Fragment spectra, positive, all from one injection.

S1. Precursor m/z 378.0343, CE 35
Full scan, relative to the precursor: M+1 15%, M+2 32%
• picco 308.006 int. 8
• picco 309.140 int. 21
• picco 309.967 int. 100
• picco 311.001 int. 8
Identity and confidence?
Reads as inorganic or metal-containing ion. This scan alone may not settle the call. Eluted at 34.0 min.

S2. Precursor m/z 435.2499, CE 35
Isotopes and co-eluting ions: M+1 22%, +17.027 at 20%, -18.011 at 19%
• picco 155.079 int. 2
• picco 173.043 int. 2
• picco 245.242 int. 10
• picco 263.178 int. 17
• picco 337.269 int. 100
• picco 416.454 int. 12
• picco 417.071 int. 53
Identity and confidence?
Best ion formula, uncertain: C21H40O7P+. This scan alone may not settle the call. Some main peaks are unassigned, so the spectrum may be mixed. Eluted at 34.0 min.

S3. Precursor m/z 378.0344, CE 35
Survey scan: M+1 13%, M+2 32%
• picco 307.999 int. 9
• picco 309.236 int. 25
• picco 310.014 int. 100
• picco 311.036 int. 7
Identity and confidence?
Reads as inorganic or metal-containing ion. This scan alone may not settle the call. Eluted at 34.0 min.

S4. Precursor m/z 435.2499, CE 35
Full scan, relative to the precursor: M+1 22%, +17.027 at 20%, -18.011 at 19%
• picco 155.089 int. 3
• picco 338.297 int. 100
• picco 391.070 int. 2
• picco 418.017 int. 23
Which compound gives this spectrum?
Best ion formula, uncertain: C21H40O7P+. This scan alone may not settle the call. Some main peaks are unassigned, so the spectrum may be mixed. Eluted at 34.0 min.

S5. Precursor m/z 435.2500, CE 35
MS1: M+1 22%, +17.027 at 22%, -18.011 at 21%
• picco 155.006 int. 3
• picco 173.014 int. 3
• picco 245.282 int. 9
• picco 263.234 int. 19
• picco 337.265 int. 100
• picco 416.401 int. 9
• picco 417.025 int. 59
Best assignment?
Best ion formula, uncertain: C21H40O7P+. This scan alone may not settle the call. Some main peaks are unassigned, so the spectrum may be mixed. Eluted at 34.0 min.

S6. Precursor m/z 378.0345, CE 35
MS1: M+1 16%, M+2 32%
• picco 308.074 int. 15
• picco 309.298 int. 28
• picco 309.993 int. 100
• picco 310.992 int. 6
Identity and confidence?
Reads as inorganic or metal-containing ion. This scan alone may not settle the call. Eluted at 34.0 min.

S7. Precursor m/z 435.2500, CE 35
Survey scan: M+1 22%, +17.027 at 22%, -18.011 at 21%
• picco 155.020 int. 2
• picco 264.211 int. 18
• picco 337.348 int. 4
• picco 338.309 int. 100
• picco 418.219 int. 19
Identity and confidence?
Best ion formula, uncertain: C21H40O7P+. This scan alone may not settle the call. Some main peaks are unassigned, so the spectrum may be mixed. Eluted at 34.1 min.

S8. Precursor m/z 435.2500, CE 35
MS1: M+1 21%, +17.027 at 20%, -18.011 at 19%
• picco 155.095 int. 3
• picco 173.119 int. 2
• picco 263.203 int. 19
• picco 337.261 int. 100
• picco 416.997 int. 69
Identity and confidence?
Best ion formula, uncertain: C21H40O7P+. This scan alone may not settle the call. Eluted at 34.1 min.

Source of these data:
Listed for the study as a whole: Jatropha curcas, blank sample
MS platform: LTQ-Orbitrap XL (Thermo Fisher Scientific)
This injection: isolate: KDRI2022_SE15_JC0002; organism: Jatropha curcas; dev stage: stage 2; tissue: fruit
Study: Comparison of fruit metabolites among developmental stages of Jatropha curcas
